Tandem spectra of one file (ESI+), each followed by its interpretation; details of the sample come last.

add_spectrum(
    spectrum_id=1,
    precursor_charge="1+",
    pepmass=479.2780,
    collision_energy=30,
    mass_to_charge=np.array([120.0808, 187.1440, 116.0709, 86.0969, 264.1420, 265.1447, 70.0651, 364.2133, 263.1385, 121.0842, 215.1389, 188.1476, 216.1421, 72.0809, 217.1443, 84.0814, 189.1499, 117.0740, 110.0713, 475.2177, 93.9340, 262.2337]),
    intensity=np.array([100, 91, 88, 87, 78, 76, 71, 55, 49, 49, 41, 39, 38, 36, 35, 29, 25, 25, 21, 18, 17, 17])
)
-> Best ion formula, uncertain: C24H37N4O6+. The selected precursor is its M+2 isotope peak. Estimated probability 0.61. Retention time: 9.6 min.

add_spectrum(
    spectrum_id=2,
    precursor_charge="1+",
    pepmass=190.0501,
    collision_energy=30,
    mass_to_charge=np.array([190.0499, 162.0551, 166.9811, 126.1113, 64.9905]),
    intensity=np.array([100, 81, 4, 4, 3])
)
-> C10H8NO3+; most likely C10H7NO3 as [M+H]+. No structure assigned. Estimated probability 0.78. Retention time: 9.6 min.
Assigned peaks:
- 162.0551 = C9H8NO2+ loss of CO
- 190.0499 = precursor
Chance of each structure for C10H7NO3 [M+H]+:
- Kynurenic acid, O=C(O)c1cc(=O)c2ccccc2[nH]1: 0.39
- (8-hydroxyquinolin-2-yl) formate, O=COc1ccc2cccc(O)c2n1: 0.07
- 4-acetyl-1,3-benzoxazole-2-carbaldehyde, CC(=O)c1cccc2oc(C=O)nc12: 0.04
- other: 0.50

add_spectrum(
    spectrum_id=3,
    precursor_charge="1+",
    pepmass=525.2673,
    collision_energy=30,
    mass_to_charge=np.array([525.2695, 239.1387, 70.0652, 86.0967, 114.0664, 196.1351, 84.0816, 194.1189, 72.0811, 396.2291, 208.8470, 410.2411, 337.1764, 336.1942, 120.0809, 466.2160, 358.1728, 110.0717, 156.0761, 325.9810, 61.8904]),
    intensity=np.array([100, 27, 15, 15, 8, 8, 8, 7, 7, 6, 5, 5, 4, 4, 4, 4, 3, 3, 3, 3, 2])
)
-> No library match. Formula: undetermined. Fragments with one fitting formula: 120.0809 C8H10N+, 114.0664 C4H8N3O+, 110.0717 C5H8N3+, 86.0967 C5H12N+, 72.0811 C4H10N+, 70.0652 C4H8N+. Often a marker: 86.0967 (leucine or isoleucine immonium), 70.0652 (proline immonium); isomers are possible. Retention time: 9.6 min.

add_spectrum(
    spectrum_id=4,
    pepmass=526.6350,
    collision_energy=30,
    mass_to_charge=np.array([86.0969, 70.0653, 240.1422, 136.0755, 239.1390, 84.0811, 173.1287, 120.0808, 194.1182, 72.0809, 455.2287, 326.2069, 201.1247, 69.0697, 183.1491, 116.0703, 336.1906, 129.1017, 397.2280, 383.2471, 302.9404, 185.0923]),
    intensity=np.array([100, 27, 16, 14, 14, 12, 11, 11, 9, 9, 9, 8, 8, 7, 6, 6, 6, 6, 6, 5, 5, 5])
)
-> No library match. Formula: undetermined. Fragments with one fitting formula: 173.1287 C8H17N2O2+, 136.0755 C8H10NO+, 120.0808 C8H10N+, 116.0703 C5H10NO2+, 86.0969 C5H12N+, 84.0811 C5H10N+, 72.0809 C4H10N+, 70.0653 C4H8N+, 69.0697 C5H9+. Often a marker: 86.0969 (leucine or isoleucine immonium), 70.0653 (proline immonium); isomers are possible. The spectrum may be mixed. Retention time: 9.6 min.

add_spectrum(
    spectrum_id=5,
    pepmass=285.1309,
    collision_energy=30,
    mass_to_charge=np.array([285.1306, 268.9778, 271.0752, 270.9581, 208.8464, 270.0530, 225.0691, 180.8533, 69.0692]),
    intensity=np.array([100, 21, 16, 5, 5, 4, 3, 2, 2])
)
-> Ion formula C12H22NaO6+; adduct and structure open. This ion alone may not settle the call. Retention time: 9.5 min.

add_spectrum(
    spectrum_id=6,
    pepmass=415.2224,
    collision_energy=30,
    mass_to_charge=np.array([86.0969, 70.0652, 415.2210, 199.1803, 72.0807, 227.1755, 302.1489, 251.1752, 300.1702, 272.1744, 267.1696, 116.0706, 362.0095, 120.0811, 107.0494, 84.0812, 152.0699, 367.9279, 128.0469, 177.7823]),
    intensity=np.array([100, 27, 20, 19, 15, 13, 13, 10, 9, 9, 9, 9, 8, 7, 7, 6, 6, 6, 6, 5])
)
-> C23H31N2O5+; most likely C23H30N2O5 as [M+H]+. No structure assigned. Likely class: Phenols. This scan alone may not settle the call. Estimated probability 0.91. Retention time: 9.5 min.
Assigned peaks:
- 70.0652 = C4H8N+
- 72.0807 = C4H10N+
- 84.0812 = C5H10N+
- 86.0969 = C5H12N+
- 107.0494 = C7H7O+
- 116.0706 = C5H10NO2+
- 120.0811 = C8H10N+
- 152.0699 = C8H10NO2+
- 199.1803 = C11H23N2O+
- 227.1755 = C12H23N2O2+ loss of C11H8O3
- 251.1752 = C14H23N2O2+ loss of C9H8O3
- 267.1696 = C14H23N2O3+ loss of C9H8O2
- 415.2210 = precursor
Chance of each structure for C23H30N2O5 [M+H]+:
- O=C(CCc1ccc(O)cc1)NCCCCCNC(=O)CCc1ccc(O)c(O)c1 (in silico): 0.18
- other: 0.82

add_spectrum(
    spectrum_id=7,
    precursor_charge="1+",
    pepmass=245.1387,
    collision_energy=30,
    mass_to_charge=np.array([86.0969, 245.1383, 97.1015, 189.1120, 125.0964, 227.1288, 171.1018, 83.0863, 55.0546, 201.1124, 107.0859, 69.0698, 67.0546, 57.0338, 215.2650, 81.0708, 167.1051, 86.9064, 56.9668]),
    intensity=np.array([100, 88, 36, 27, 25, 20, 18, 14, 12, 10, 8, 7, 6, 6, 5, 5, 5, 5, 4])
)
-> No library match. Formula: undetermined. Losses from the precursor: H2O to 227.1288, C6H10O5 to 83.0863. Fragments with one fitting formula: 171.1018 C9H15O3+, 125.0964 C8H13O+, 107.0859 C8H11+, 97.1015 C7H13+, 86.0969 C5H12N+, 69.0698 C5H9+, 67.0546 C5H7+, 57.0338 C3H5O+, 55.0546 C4H7+. Often a marker: 86.0969 (leucine or isoleucine immonium); isomers are possible. Retention time: 9.6 min.

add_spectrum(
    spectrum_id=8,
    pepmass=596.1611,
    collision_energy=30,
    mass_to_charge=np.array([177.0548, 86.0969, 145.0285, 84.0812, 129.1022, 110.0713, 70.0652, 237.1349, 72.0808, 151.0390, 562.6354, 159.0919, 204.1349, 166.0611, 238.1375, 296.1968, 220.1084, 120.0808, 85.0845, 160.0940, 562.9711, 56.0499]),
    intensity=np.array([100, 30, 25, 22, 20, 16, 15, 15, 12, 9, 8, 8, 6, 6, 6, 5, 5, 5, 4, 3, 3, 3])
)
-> Best ion formula, uncertain: C26H30NO15+. Estimated probability 0.63. The spectrum may be mixed. Retention time: 9.5 min.
Assigned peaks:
- 145.0285 = C9H5O2+
- 151.0390 = C8H7O3+
- 177.0548 = C10H9O3+

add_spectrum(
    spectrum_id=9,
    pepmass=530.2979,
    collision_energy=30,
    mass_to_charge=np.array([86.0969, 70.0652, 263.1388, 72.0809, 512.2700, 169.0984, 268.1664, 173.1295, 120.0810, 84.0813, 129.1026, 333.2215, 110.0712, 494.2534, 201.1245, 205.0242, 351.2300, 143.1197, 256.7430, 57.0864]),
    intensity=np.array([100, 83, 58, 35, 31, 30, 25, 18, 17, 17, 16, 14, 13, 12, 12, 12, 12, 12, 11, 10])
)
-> C27H40N5O6+; most likely C27H39N5O6 as [M+H]+. No structure assigned. Likely class: Polypeptides. Estimated probability 0.87. Retention time: 9.5 min.
Assigned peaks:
- 70.0652 = C4H8N+
- 72.0809 = C4H10N+
- 84.0813 = C5H10N+
- 86.0969 = C5H12N+
- 110.0712 = C5H8N3+
- 120.0810 = C8H10N+
- 129.1026 = C6H13N2O+
- 173.1295 = C8H17N2O2+
- 201.1245 = C9H17N2O3+
- 205.0242 = C9H5N2O4+
- 263.1388 = C14H19N2O3+
- 268.1664 = C13H22N3O3+
- 333.2215 = C24H29O+ loss of C3H11N5O5
- 351.2300 = C22H29N3O+•
- 494.2534 = C27H34N4O5+•

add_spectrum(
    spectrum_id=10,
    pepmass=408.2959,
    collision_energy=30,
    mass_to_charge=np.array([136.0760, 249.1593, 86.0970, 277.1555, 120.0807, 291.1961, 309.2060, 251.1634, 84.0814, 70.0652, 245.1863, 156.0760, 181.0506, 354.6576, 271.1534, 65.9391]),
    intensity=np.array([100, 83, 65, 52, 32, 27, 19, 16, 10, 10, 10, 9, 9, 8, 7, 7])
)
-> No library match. Formula: undetermined. Fragments with one fitting formula: 136.0760 C8H10NO+, 120.0807 C8H10N+, 86.0970 C5H12N+, 84.0814 C5H10N+, 70.0652 C4H8N+. Often a marker: 136.0760 (tyrosine immonium), 120.0807 (phenylalanine immonium), 86.0970 (leucine or isoleucine immonium); isomers are possible. Retention time: 9.6 min.

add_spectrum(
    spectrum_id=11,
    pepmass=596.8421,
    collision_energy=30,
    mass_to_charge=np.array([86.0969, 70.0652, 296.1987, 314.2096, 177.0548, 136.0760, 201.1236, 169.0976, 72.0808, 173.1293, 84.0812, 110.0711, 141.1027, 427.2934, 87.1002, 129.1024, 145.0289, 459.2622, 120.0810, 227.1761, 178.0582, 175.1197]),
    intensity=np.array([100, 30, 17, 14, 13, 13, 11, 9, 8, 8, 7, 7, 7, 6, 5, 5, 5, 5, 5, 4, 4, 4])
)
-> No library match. Formula: undetermined. Fragments with one fitting formula: 169.0976 C8H13N2O2+, 141.1027 C7H13N2O+, 136.0760 C8H10NO+, 129.1024 C6H13N2O+, 110.0711 C5H8N3+, 86.0969 C5H12N+, 84.0812 C5H10N+, 72.0808 C4H10N+, 70.0652 C4H8N+. Often a marker: 86.0969 (leucine or isoleucine immonium), 70.0652 (proline immonium); isomers are possible. The spectrum may be mixed. Retention time: 9.5 min.

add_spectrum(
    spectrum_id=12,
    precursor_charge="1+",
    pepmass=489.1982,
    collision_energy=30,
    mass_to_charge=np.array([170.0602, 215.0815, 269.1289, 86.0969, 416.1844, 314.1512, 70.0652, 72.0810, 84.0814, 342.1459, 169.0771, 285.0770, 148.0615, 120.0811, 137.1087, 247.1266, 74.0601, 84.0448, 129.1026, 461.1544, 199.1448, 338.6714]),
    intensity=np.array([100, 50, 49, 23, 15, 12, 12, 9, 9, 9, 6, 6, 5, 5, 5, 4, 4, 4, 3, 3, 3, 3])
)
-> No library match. Ranked ion formulas (unconfirmed): C23H29N4O8+ (80% of fragment height). Fragments with one fitting formula: 86.0969 C5H12N+, 72.0810 C4H10N+, 70.0652 C4H8N+. Often a marker: 86.0969 (leucine or isoleucine immonium); isomers are possible. Retention time: 9.5 min.

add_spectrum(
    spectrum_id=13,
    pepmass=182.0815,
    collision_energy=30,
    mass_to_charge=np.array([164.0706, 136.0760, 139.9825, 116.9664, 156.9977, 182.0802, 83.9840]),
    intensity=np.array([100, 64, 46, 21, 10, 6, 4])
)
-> Best ion formula, uncertain: C9H12NO3+. Estimated probability 0.79. Retention time: 9.5 min.
Assigned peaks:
- 136.0760 = C8H10NO+ loss of CH2O2
- 164.0706 = C9H10NO2+ loss of H2O
- 182.0802 = precursor
Chance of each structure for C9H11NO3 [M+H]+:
- 1-(2-amino-6-hydroxy-4-methoxyphenyl)ethanone, COc1cc(N)c(C(C)=O)c(O)c1: 0.06
- CC(=O)c1c(CO)cnc(C)c1O: 0.06
- 3-acetyl-4-hydroxy-1,6-dimethylpyridin-2-one, CC(=O)c1c(O)cc(C)n(C)c1=O: 0.05
- other: 0.83

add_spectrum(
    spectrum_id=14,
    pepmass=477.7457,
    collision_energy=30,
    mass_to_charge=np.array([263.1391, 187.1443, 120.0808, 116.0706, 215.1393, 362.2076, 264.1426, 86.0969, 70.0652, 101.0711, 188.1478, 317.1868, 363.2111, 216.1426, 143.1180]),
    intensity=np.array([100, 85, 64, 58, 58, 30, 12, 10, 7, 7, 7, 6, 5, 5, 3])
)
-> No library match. Formula: undetermined. Fragments with one fitting formula: 120.0808 C8H10N+, 116.0706 C5H10NO2+, 101.0711 C4H9N2O+, 86.0969 C5H12N+, 70.0652 C4H8N+. Often a marker: 120.0808 (phenylalanine immonium); isomers are possible. The spectrum may be mixed. Retention time: 9.6 min.

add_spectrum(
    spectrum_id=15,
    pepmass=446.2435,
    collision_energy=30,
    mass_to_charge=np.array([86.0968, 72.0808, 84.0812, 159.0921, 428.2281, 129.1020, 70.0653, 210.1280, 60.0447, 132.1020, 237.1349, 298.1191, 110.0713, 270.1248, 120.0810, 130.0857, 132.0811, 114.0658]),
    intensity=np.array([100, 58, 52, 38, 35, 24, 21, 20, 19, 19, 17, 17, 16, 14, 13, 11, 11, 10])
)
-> Best ion formula, uncertain: C19H36N5O5S+. The call may need more than this one scan. Estimated probability 0.63. The spectrum may be mixed. Retention time: 9.6 min.
Assigned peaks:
- 60.0447 = C2H6NO+
- 70.0653 = C4H8N+
- 72.0808 = C4H10N+
- 84.0812 = C5H10N+
- 86.0968 = C5H12N+
- 110.0713 = C5H8N3+
- 114.0658 = C4H8N3O+
- 120.0810 = C8H10N+
- 129.1020 = C6H13N2O+
- 130.0857 = C6H12NO2+
- 132.0811 = C9H10N+
- 132.1020 = C6H14NO2+
- 159.0921 = C10H11N2+
- 237.1349 = C11H17N4O2+
- 298.1191 = C8H20N5O5S+ loss of C11H16

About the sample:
Mass spectrometer: Thermo Q Exactive Orbitrap
Run details: run type: pooled QC; chromatography: Reversed phase; Thermo Hypersil GOLD aQ (100 x 2.1mm,1.9um); material: Feces
Study: An anaerobic pathogen operates oxidative metabolism to colonize the inflamed intestine
Accession: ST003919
